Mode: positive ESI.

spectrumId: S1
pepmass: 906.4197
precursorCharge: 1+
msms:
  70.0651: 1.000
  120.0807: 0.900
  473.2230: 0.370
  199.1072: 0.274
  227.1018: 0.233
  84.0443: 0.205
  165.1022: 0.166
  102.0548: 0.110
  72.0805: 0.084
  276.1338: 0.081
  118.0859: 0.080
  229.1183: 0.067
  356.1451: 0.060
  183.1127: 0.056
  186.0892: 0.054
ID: Low-mass fragments fit 120.0807 C8H10N+, 84.0443 C4H6NO+, 70.0651 C4H8N+. Possible markers: 120.0807 (phenylalanine immonium), 84.0443 (glutamate or glutamine fragment), 70.0651 (proline immonium). tR 3.8 min.

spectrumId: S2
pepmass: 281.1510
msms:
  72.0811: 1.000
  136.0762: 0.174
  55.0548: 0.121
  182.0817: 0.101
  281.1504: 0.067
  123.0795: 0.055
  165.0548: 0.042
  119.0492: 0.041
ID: Main product ions: 136.0762 C8H10NO+, 72.0811 C4H10N+. Likely Val-Tyr, CC(C)C(N)C(=O)NC(Cc1ccc(O)cc1)C(=O)O or a close isomer (C14H20N2O4, [M+H]+). (p = 0.86). tR 2.2 min.
Possible structures for C14H20N2O4 [M+H]+ (probability): 86% Val-Tyr, CC(C)C(N)C(=O)NC(Cc1ccc(O)cc1)C(=O)O; 14% something else

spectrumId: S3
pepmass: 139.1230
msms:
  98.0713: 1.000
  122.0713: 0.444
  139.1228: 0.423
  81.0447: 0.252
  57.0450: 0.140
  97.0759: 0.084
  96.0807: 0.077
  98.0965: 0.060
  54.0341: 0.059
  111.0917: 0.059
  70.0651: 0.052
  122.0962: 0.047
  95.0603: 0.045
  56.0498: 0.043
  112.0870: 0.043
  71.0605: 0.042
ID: The ion is C8H15N2+. Another ion of the same compound would help confirm this. Some main peaks are unassigned, so the spectrum may be mixed. tR 9.5 min.

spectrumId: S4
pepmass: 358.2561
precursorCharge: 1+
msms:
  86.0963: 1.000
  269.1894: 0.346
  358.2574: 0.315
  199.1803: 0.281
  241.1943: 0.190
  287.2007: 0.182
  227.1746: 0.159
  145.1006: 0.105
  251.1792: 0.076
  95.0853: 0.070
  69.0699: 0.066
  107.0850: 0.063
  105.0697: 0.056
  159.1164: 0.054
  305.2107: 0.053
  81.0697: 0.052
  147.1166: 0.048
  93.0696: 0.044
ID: Low-mass fragments fit 145.1006 C11H13+, 95.0853 C7H11+, 86.0963 C5H12N+. Possible markers: 86.0963 (leucine or isoleucine immonium). tR 4.4 min.

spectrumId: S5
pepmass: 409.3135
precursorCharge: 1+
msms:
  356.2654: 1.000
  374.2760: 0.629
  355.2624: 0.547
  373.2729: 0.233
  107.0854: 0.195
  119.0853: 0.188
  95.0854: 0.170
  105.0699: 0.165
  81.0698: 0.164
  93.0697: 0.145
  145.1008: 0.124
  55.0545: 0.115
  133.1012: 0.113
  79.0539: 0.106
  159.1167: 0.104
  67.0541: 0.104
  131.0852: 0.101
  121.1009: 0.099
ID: The ion is C24H42NO4+. Class: Steroids and steroid derivatives. The selected precursor is its M+1 isotope peak. (p = 0.98). tR 5.7 min.

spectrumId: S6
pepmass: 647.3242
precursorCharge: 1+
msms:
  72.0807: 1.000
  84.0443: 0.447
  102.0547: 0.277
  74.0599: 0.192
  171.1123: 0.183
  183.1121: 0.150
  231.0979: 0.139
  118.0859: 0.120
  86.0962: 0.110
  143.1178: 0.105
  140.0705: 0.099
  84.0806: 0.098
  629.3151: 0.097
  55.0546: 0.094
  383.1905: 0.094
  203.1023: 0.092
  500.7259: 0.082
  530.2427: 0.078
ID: Peaks explained: 183.1121 C9H15N2O2+, 171.1123 C8H15N2O2+, 102.0547 C4H8NO2+, 84.0443 C4H6NO+, 74.0599 C3H8NO+, 72.0807 C4H10N+. Ion formula probably C27H47N6O12+. (p = 0.52). tR 3.5 min.

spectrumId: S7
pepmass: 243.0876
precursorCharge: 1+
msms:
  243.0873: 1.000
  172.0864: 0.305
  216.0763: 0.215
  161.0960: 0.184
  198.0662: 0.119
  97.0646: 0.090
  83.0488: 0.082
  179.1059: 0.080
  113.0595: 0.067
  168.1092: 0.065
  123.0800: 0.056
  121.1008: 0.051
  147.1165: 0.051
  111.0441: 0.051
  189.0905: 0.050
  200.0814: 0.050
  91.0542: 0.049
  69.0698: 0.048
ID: [M+H]+ of C12H10N4O2; best candidate, uncertain: lumichrome, Cc1cc2nc3[nH]c(=O)[nH]c(=O)c3nc2cc1C. Class: Pteridines and derivatives. This scan alone may not settle the call. (p = 0.54). tR 4.6 min.
Possible structures for C12H10N4O2 [M+H]+ (probability): 54% lumichrome, Cc1cc2nc3[nH]c(=O)[nH]c(=O)c3nc2cc1C; 7% 9,10-dimethylbenzo[g]pteridine-2,4-dione, Cc1cccc2nc3c(=O)[nH]c(=O)nc-3n(C)c12; 4% Cc1cc(C)c2nc3c(=O)[nH][nH]c(=O)c3nc2c1; 3% 6,9-dimethyl-1H-benzo[g]pteridine-2,4-dione, Cc1ccc(C)c2nc3c(=O)[nH]c(=O)[nH]c3nc12; 32% something else

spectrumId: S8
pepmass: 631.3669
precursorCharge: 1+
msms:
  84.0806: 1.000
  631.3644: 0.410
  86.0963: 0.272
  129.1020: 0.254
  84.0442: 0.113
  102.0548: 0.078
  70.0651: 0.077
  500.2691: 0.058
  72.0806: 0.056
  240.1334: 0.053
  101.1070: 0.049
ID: Candidate ion formulas, none certain: C28H51N6O10+ (score 0.17, explains 90%). Low-mass fragments fit 129.1020 C6H13N2O+, 86.0963 C5H12N+, 84.0806 C5H10N+. Possible markers: 86.0963 (leucine or isoleucine immonium), 84.0806 (lysine or pipecolate immonium). tR 3.7 min.

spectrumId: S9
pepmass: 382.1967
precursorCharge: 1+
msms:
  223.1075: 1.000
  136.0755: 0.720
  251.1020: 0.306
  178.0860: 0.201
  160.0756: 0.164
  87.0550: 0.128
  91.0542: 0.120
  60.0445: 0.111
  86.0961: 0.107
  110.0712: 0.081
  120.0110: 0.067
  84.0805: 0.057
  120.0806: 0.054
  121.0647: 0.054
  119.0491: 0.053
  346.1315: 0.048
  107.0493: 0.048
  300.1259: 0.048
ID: Tentatively Ser-Tyr-Ile, CCC(C)C(NC(=O)C(Cc1ccc(O)cc1)NC(=O)C(N)CO)C(=O)O or a related isomer (C18H27N3O6, [M+H]+). (p = 0.51). tR 3.8 min.
Possible structures for C18H27N3O6 [M+H]+ (probability): 17% Ser-Tyr-Ile, CCC(C)C(NC(=O)C(Cc1ccc(O)cc1)NC(=O)C(N)CO)C(=O)O; 13% Ser-Tyr-Leu, CC(C)CC(NC(=O)C(Cc1ccc(O)cc1)NC(=O)C(N)CO)C(=O)O; 70% something else

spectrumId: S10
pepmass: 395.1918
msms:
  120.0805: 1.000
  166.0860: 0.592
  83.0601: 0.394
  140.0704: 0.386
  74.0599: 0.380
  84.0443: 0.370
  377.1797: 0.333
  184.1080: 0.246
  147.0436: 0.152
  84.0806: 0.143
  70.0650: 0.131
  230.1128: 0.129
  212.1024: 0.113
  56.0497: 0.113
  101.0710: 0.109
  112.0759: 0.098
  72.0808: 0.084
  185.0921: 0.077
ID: Peaks explained: 166.0860 C9H12NO2+, 120.0805 C8H10N+. Likely Gln-Thr-Phe, CC(O)C(NC(=O)C(N)CCC(N)=O)C(=O)NC(Cc1ccccc1)C(=O)O or a close isomer (C18H26N4O6, [M+H]+). Class: Polypeptides. (p = 0.75). tR 3.4 min.
Possible structures for C18H26N4O6 [M+H]+ (probability): 75% Gln-Thr-Phe, CC(O)C(NC(=O)C(N)CCC(N)=O)C(=O)NC(Cc1ccccc1)C(=O)O; 25% something else

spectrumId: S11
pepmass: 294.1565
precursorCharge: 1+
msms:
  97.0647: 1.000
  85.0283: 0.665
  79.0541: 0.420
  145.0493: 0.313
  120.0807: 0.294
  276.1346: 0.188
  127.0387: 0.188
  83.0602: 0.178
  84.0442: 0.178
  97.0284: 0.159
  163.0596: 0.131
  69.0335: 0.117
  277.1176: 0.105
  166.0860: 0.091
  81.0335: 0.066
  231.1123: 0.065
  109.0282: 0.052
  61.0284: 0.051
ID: Low-mass fragments fit 97.0647 C6H9O+, 85.0283 C4H5O2+, 79.0541 C6H7+. tR 3.0 min.

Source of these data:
Organism or sample type: Mus musculus
Acquired on: Q Exactive
Dataset: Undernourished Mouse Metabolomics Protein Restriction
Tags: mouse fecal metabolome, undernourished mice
